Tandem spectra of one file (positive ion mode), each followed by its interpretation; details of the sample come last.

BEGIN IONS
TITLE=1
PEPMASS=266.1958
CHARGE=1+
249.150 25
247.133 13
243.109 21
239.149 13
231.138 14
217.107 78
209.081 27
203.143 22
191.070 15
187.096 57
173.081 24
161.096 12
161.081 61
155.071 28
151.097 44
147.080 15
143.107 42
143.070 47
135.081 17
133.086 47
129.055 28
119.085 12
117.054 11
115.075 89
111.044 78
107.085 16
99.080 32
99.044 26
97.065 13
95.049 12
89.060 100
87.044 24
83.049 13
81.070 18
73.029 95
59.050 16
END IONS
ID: Best ion formula, uncertain: C12H28NO5+. Estimated probability 0.61. RT = 2.2 min.
Peaks: 151.097 C6H15O4+; 143.107 C8H15O2+; 143.070 C7H11O3+; 135.081 C9H11O+; 129.055 C6H9O3+; 119.085 C9H11+; 117.054 C5H9O3+; 115.075 C6H11O2+; 111.044 C6H7O2+; 107.085 C8H11+; 99.080 C6H11O+; 99.044 C5H7O2+; 97.065 C6H9O+; 95.049 C6H7O+; 89.060 C4H9O2+; 87.044 C4H7O2+; 83.049 C5H7O+; 81.070 C6H9+; 73.029 C3H5O2+; 59.050 C3H7O+

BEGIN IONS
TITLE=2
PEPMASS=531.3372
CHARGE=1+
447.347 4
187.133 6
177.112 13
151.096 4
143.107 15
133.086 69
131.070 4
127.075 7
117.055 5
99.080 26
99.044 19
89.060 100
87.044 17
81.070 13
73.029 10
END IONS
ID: Likely formula C24H50O12 ([M+H]+, ion C24H51O12+). Class: Organooxygen compounds. Estimated probability 0.77. RT = 2.4 min.
Possible structures for C24H50O12 [M+H]+ (probability): CCC(COCCOCCOCCO)(COCCOCCOCCO)COCCOCCOCCO: 0.12; OCCOCCOCCOCCOCCOCCCCC(O)COCCOCCOCCOCCO (in silico): 0.05; other: 0.83
Peaks: 187.133 C10H19O3+; 177.112 C8H17O4+; 151.096 C6H15O4+; 143.107 C8H15O2+; 131.070 C6H11O3+; 127.075 C7H11O2+; 117.055 C5H9O3+; 99.080 C6H11O+; 99.044 C5H7O2+; 89.060 C4H9O2+; 87.044 C4H7O2+; 81.070 C6H9+; 73.029 C3H5O2+

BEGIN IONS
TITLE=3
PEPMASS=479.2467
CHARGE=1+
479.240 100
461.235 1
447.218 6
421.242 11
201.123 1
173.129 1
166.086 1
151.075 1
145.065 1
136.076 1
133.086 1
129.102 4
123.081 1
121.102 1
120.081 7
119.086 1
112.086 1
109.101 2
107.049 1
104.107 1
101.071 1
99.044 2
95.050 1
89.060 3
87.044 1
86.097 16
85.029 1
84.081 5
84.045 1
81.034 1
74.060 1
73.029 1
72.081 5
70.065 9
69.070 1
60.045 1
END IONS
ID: Small ions: 129.102 C6H13N2O+, 123.081 C8H11O+, 120.081 C8H10N+, 112.086 C5H10N3+, 109.101 C8H13+, 104.107 C5H14NO+, 99.044 C5H7O2+, 95.050 C6H7O+, 89.060 C4H9O2+, 87.044 C4H7O2+, 86.097 C5H12N+, 85.029 C4H5O2+, 84.081 C5H10N+, 84.045 C4H6NO+, 81.034 C5H5O+, 74.060 C3H8NO+, 73.029 C3H5O2+, 72.081 C4H10N+, 70.065 C4H8N+, 69.070 C5H9+. Possible markers: 120.081 (phenylalanine immonium), 89.060 (polyethylene glycol unit), 86.097 (leucine or isoleucine immonium). Tentative formulas, best first: C18H35N6O9+, score 0.09. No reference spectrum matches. RT = 2.3 min

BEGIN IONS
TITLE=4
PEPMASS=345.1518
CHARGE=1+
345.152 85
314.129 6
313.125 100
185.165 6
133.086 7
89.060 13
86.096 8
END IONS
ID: Best ion formula, uncertain: C14H26NaO8+. Estimated probability 0.51. RT = 2.1 min.
Peaks: 345.152 precursor; 313.125 C13H22NaO7+; 89.060 C4H9O2+

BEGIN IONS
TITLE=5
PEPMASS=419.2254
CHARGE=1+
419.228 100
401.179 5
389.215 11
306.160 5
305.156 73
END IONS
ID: Likely formula C18H36O9 ([M+Na]+, ion C18H36NaO9+). This ion alone may not settle the call. Estimated probability 0.84. RT = 2.2 min.
Peaks: 419.228 precursor; 389.215 C17H34NaO8+; 305.156 C12H26NaO7+

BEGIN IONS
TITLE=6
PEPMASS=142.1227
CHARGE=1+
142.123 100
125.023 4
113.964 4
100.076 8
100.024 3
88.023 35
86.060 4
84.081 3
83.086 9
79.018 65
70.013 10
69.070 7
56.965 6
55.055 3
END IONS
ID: Composition C8H16NO+; not identified further. This scan alone may not settle the call. Much of the strong signal is not assigned to this ion. RT = 2.3 min

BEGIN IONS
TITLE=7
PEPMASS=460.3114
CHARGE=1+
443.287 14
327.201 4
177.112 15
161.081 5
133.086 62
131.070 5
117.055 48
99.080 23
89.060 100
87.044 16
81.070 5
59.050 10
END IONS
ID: Likely formula C20H42O10 ([M+NH4]+, ion C20H46NO10+). Class: Organooxygen compounds. Estimated probability 0.81. RT = 2.1 min.
Peaks: 443.287 C20H43O10+; 327.201 C14H31O8+; 177.112 C8H17O4+; 161.081 C7H13O4+; 131.070 C6H11O3+; 117.055 C5H9O3+; 99.080 C6H11O+; 89.060 C4H9O2+; 87.044 C4H7O2+; 81.070 C6H9+; 59.050 C3H7O+

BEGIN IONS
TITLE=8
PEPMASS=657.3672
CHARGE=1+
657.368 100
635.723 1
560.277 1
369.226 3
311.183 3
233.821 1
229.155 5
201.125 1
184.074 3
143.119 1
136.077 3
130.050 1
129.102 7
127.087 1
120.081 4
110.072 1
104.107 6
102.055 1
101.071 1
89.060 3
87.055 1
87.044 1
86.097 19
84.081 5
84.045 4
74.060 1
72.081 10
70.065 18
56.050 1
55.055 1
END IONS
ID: Small ions: 136.077 C8H10NO+, 129.102 C6H13N2O+, 127.087 C6H11N2O+, 120.081 C8H10N+, 104.107 C5H14NO+, 102.055 C4H8NO2+, 101.071 C4H9N2O+, 89.060 C4H9O2+, 86.097 C5H12N+, 84.081 C5H10N+, 84.045 C4H6NO+, 74.060 C3H8NO+, 72.081 C4H10N+, 70.065 C4H8N+. Possible markers: 136.077 (tyrosine immonium), 120.081 (phenylalanine immonium), 104.107 (choline). No formula scored well. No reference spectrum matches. RT = 2.2 min

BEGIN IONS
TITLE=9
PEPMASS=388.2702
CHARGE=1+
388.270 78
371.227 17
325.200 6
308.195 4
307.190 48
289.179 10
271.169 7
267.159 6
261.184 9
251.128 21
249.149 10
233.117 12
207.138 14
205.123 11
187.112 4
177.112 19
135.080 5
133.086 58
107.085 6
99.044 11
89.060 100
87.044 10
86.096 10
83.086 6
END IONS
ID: Small ions: 107.085 C8H11+, 89.060 C4H9O2+, 87.044 C4H7O2+, 86.096 C5H12N+, 83.086 C6H11+. Possible markers: 89.060 (polyethylene glycol unit). Tentative formulas, best first: C20H38NO6+, score 0.22. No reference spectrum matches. RT = 2.4 min

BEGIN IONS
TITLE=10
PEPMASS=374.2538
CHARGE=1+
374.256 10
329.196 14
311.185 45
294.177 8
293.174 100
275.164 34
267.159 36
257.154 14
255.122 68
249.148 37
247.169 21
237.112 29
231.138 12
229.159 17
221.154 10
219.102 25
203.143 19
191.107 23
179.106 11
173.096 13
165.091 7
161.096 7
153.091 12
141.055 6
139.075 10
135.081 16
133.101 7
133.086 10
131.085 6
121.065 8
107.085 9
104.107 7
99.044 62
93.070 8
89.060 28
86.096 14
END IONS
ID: Likely calcium adduct ion: CaC14H39N4O3Na+. Estimated probability 0.64. RT = 2.3 min

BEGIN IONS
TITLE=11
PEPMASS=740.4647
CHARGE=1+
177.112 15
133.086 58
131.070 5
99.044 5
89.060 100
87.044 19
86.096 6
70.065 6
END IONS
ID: [M+NH4]+ of C32H66O17, probably HO-PEG16-OH, OCCOCCOCCOCCOCCOCCOCCOCCOCCOCCOCCOCCOCCOCCOCCOCCO. Class: Organooxygen compounds. Estimated probability 0.83. RT = 2.3 min.
Possible structures for C32H66O17 [M+NH4]+ (probability): HO-PEG16-OH, OCCOCCOCCOCCOCCOCCOCCOCCOCCOCCOCCOCCOCCOCCOCCOCCO: 0.83; other: 0.17
Peaks: 177.112 C8H17O4+ from *CCOCCOCCOCCO; 131.070 C6H11O3+; 99.044 C5H7O2+; 89.060 C4H9O2+ from *CCOCCO; 87.044 C4H7O2+

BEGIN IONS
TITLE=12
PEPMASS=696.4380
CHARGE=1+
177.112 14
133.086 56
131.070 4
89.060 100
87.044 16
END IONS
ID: [M+NH4]+ of C30H62O16, probably HO-PEG15-OH, OCCOCCOCCOCCOCCOCCOCCOCCOCCOCCOCCOCCOCCOCCOCCO. Class: Organooxygen compounds. Estimated probability 0.89. RT = 2.2 min.
Possible structures for C30H62O16 [M+NH4]+ (probability): HO-PEG15-OH, OCCOCCOCCOCCOCCOCCOCCOCCOCCOCCOCCOCCOCCOCCOCCO: 0.89; other: 0.11
Peaks: 177.112 C8H17O4+ from *CCOCCOCCOCCO; 131.070 C6H11O3+; 89.060 C4H9O2+ from *CCOCCO; 87.044 C4H7O2+

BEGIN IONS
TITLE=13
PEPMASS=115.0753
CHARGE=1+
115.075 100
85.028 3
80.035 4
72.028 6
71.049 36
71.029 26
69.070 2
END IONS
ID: Likely formula C6H10O2 ([M+H]+, ion C6H11O2+). RT = 2.2 min

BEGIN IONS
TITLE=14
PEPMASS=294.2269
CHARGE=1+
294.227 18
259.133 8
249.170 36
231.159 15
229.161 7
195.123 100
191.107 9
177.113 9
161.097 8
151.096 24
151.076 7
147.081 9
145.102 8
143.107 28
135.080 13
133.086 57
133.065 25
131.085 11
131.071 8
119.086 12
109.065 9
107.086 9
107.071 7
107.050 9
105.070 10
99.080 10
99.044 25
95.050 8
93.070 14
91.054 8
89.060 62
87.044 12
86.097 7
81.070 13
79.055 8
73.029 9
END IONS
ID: Likely formula C14H28O5 ([M+NH4]+, ion C14H32NO5+). Estimated probability 0.76. RT = 2.3 min.
Possible structures for C14H28O5 [M+NH4]+ (probability): 2-[2-[2-(2-cyclohexyloxyethoxy)ethoxy]ethoxy]ethanol, OCCOCCOCCOCCOC1CCCCC1: 0.34; other: 0.66
Peaks: 294.227 precursor; 249.170 C12H25O5+; 231.159 C12H23O4+; 195.123 C8H19O5+; 177.113 C8H17O4+; 161.097 C11H13O+; 151.096 C6H15O4+; 151.076 C9H11O2+; 147.081 C10H11O+; 145.102 C11H13+; 143.107 C8H15O2+; 135.080 C9H11O+; 133.065 C9H9O+; 131.085 C10H11+; 131.071 C6H11O3+; 119.086 C9H11+; 109.065 C7H9O+; 107.086 C8H11+; 107.071 C4H11O3+; 107.050 C7H7O+; 105.070 C8H9+; 99.080 C6H11O+; 99.044 C5H7O2+; 95.050 C6H7O+; 93.070 C7H9+; 91.054 C7H7+; 89.060 C4H9O2+; 87.044 C4H7O2+; 81.070 C6H9+; 79.055 C6H7+; 73.029 C3H5O2+

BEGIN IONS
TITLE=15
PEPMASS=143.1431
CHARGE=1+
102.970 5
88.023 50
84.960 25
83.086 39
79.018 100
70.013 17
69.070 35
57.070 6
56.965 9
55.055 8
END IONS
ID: Likely formula C9H18O ([M+H]+, ion C9H19O+). Much of the strong signal is not assigned to this ion. RT = 2.3 min

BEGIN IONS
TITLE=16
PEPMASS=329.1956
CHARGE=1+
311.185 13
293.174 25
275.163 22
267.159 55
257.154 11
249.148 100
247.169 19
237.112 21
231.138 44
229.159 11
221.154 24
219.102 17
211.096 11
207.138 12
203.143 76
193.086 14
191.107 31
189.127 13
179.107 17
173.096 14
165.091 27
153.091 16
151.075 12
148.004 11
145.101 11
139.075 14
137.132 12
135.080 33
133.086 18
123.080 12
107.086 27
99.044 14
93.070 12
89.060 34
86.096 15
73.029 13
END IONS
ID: Precursor loses H2O to 311.185, 2 H2O to 293.174, 3 H2O to 275.163. Small ions: 137.132 C10H17+, 135.080 C9H11O+, 107.086 C8H11+, 93.070 C7H9+, 89.060 C4H9O2+, 86.096 C5H12N+, 73.029 C3H5O2+. Possible markers: 89.060 (polyethylene glycol unit), 86.096 (leucine or isoleucine immonium). No formula scored well. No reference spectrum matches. RT = 2.3 min

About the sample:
Source given for the study: environmental samples
Acquired on: Q Exactive
Preparation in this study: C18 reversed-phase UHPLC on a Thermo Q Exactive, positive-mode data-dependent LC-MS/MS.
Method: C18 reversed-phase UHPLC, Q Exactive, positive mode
Study: EMP 500 Metabolomics
